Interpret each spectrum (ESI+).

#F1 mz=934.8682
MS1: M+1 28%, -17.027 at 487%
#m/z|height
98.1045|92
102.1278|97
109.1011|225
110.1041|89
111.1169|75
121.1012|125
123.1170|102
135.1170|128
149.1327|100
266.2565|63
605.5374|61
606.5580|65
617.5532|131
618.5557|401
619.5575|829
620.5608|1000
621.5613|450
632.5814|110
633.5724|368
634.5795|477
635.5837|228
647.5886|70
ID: Ion formula C59H114NO6+; adduct and structure open. Likely class: Glycerolipids. The selected precursor is its M+2 isotope peak. Estimated probability 0.96. Observed at 21.4 min. Collision energy 30.

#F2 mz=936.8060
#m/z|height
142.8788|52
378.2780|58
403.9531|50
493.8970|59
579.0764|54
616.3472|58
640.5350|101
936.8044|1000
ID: Tentative composition C59H108NaO6+. The selected precursor is its M+1 isotope peak. The spectrum may be mixed. Observed at 21.4 min. Collision energy 30.

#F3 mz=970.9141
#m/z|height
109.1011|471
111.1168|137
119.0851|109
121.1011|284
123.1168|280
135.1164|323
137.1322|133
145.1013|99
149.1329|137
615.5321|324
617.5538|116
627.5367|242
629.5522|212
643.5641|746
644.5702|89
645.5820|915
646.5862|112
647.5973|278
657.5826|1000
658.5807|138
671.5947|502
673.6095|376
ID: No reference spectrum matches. No confident formula. Small ions: 145.1013 C11H13+, 137.1322 C10H17+, 135.1164 C10H15+, 123.1168 C9H15+, 121.1011 C9H13+, 119.0851 C9H11+, 111.1168 C8H15+, 109.1011 C8H13+. The spectrum may be mixed. Observed at 21.4 min. Collision energy 30.

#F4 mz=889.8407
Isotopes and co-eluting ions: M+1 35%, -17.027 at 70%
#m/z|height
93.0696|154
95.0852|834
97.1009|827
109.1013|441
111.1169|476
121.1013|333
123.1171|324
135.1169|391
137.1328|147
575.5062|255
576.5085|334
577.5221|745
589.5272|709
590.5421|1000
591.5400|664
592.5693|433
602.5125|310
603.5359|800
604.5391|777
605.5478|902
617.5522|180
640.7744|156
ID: Ion formula C57H110NO5+; adduct and structure open. The selected precursor is its M+1 isotope peak. Observed at 21.4 min. Collision energy 30.

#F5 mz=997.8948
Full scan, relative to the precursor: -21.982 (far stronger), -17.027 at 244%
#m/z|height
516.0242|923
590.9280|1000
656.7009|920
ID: Tentative composition C64H118NO6+. The selected precursor is its M+1 isotope peak. Observed at 21.4 min. Collision energy 30.

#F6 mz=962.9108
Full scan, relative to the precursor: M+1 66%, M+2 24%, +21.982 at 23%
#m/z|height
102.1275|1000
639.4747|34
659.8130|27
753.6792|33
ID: Tentative composition C61H120NO6+. Likely class: Glycerolipids. Estimated probability 0.85. Observed at 21.4 min. Collision energy 30.

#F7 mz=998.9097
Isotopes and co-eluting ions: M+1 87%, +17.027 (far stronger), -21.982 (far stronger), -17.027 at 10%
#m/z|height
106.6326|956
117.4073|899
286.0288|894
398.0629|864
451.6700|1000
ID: Tentative composition C64H120NO6+. This scan alone may not settle the call. Some main peaks are unassigned, so the spectrum may be mixed. Observed at 21.4 min. Collision energy 30.

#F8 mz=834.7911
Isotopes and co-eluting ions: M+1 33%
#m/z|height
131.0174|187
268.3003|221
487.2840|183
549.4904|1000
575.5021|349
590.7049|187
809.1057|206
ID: Tentative composition C53H104NO5+. This scan alone may not settle the call. Observed at 21.4 min. Collision energy 30.

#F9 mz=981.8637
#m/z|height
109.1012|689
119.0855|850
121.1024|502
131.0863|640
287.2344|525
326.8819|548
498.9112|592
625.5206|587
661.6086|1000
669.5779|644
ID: Tentative composition C63H114NO6+. The selected precursor is its M+1 isotope peak. Observed at 21.4 min. Collision energy 30.

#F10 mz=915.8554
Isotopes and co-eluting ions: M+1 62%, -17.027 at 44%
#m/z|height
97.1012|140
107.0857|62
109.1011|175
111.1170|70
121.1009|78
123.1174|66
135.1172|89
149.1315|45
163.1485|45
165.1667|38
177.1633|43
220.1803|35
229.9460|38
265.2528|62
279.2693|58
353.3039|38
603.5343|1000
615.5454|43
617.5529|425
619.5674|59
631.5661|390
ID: Tentative composition C59H112NO5+. Observed at 21.4 min. Collision energy 30.

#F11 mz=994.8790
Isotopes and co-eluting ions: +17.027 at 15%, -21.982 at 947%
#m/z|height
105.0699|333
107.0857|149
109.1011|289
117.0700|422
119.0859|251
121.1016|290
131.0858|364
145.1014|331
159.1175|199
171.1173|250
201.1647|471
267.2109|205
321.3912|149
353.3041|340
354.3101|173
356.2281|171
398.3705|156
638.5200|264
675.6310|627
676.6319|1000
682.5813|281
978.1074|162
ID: Ion formula C64H116NO6+; adduct and structure open. Likely class: Glycerolipids. Estimated probability 0.91. Observed at 21.4 min. Collision energy 30.
Peak formulas, by exact mass: 105.0699 C8H9+; 107.0857 C8H11+; 109.1011 C8H13+; 117.0700 C9H9+; 119.0859 C9H11+; 121.1016 C9H13+; 131.0858 C10H11+; 145.1014 C11H13+; 159.1175 C12H15+; 171.1173 C13H15+; 267.2109 C20H27+; 353.3041 C22H41O3+; 675.6310 C47H81NO+•

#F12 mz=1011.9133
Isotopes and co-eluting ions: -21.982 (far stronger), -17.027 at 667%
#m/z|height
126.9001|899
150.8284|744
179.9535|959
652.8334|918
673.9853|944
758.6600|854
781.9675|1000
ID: Tentative composition C65H120NO6+. The selected precursor is its M+1 isotope peak. Observed at 21.4 min. Collision energy 30.

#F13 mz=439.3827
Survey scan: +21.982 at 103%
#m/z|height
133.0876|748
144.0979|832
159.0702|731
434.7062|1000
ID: Tentative composition C23H52NO6+. The selected precursor is its M+1 isotope peak. Observed at 21.4 min. Collision energy 30.

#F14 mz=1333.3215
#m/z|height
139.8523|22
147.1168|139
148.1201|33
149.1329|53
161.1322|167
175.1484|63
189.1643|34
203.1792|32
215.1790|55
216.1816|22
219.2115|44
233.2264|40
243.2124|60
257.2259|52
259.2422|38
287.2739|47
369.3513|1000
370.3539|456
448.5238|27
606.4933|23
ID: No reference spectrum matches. No confident formula. Small ions: 161.1322 C12H17+, 147.1168 C11H15+. Observed at 21.5 min. Collision energy 30.

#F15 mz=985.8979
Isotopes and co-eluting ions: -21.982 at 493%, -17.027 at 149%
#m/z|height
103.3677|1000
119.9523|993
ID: Tentative composition C63H118NO6+. The selected precursor is its M+1 isotope peak. Observed at 21.5 min. Collision energy 30.

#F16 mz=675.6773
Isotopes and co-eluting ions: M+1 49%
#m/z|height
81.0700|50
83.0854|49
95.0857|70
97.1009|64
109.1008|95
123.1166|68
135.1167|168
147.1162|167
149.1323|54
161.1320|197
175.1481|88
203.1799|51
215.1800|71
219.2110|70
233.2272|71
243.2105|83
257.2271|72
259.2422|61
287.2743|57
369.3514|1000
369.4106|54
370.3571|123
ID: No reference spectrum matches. Candidate ion formulas, none certain: C44H87N2O2+, score 0.26. Small ions: 161.1320 C12H17+, 149.1323 C11H17+, 147.1162 C11H15+, 135.1167 C10H15+, 123.1166 C9H15+, 109.1008 C8H13+, 97.1009 C7H13+, 95.0857 C7H11+, 81.0700 C6H9+. Observed at 21.5 min. Collision energy 30.

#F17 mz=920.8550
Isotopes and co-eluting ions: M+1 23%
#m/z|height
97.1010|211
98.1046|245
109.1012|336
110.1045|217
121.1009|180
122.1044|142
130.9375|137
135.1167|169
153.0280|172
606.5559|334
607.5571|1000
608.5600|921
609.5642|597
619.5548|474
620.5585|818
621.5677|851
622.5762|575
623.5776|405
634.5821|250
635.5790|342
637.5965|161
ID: Tentative composition C58H112NO6+. The selected precursor is its M+2 isotope peak. Estimated probability 0.74. Observed at 21.5 min. Collision energy 30.

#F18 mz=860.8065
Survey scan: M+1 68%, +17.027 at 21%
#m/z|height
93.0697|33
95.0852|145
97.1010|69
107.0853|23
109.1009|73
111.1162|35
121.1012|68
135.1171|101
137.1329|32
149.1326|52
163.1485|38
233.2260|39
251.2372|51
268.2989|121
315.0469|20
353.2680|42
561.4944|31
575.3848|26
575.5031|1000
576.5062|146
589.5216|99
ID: Ion C55H106NO5+, likely [M+NH4]+ of C55H102O5; structure open. Estimated probability 0.79. Observed at 21.5 min. Collision energy 30.
Peak formulas, by exact mass: 95.0852 C7H11+; 97.1010 C7H13+; 109.1009 C8H13+; 121.1012 C9H13+; 135.1171 C10H15+; 149.1326 C11H17+; 251.2372 C17H31O+; 268.2989 C18H38N+; 353.2680 C21H37O4+; 575.5031 C37H67O4+

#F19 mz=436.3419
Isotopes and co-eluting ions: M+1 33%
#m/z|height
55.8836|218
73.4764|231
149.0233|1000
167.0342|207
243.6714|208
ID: Ion C26H46NO4+, likely [M+NH4]+ of C26H42O4; structure open. Likely class: Benzene and substituted derivatives. Estimated probability 0.97. Observed at 21.5 min. Collision energy 30.
Peak formulas, by exact mass: 149.0233 C8H5O3+; 167.0342 C8H7O4+
Candidates for C26H42O4 [M+NH4]+, with the chance of each: Dinonyl phthalate, CCCCCCCCCOC(=O)c1ccccc1C(=O)OCCCCCCCCC, p=0.10; bis(2-ethylheptyl) benzene-1,2-dicarboxylate, CCCCCC(CC)COC(=O)c1ccccc1C(=O)OCC(CC)CCCCC, p=0.05; Di(2,6-dimethyl-4-heptyl) phthalate, CC(C)CC(CC(C)C)OC(=O)c1ccccc1C(=O)OC(CC(C)C)CC(C)C, p=0.05; dinonan-2-yl benzene-1,3-dicarboxylate, CCCCCCCC(C)OC(=O)c1cccc(C(=O)OC(C)CCCCCCC)c1, p=0.04; none of these, p=0.76

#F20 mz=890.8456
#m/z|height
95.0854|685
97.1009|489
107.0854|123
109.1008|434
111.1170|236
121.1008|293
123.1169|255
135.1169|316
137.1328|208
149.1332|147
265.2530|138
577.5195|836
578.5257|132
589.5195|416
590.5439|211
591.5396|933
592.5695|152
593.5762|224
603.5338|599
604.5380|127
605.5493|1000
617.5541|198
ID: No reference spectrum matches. No confident formula. Small ions: 135.1169 C10H15+, 123.1169 C9H15+, 121.1008 C9H13+, 111.1170 C8H15+, 109.1008 C8H13+, 107.0854 C8H11+, 97.1009 C7H13+, 95.0854 C7H11+. The spectrum may be mixed. Observed at 21.5 min. Collision energy 30.

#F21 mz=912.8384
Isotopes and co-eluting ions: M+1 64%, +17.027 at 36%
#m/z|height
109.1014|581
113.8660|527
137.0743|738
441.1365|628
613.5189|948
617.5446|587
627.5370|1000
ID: Tentative composition C59H110NO5+. This scan alone may not settle the call. Observed at 21.5 min. Collision energy 30.

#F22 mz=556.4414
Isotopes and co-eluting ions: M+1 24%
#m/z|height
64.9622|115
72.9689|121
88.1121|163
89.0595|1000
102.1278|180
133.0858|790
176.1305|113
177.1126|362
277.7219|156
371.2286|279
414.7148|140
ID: Likely Octaethylene glycol monododecyl ether, CCCCCCCCCCCCOCCOCCOCCOCCOCCOCCOCCOCCO or a close isomer (C28H58O9, [M+NH4]+). Likely class: Organooxygen compounds. Estimated probability 0.73. Observed at 21.5 min. Collision energy 30.
Peak formulas, by exact mass: 89.0595 C4H9O2+; 133.0858 C6H13O3+; 177.1126 C8H17O4+
Candidates for C28H58O9 [M+NH4]+, with the chance of each: Octaethylene glycol monododecyl ether, CCCCCCCCCCCCOCCOCCOCCOCCOCCOCCOCCOCCO, p=0.73; none of these, p=0.27

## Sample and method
Organism: Caenorhabditis elegans
MS platform: Thermo Orbitrap ID-X Tribrid
Study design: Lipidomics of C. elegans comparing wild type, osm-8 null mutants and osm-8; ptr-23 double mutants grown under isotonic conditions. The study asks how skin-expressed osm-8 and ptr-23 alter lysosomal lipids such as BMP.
Genotype: wild type
Method: positive mode lipidomics, C18
Medium: NGM plates with OP50, 51 mM NaCl
Time: day 1 adult
Material: whole worms (day 1 adults)
Project: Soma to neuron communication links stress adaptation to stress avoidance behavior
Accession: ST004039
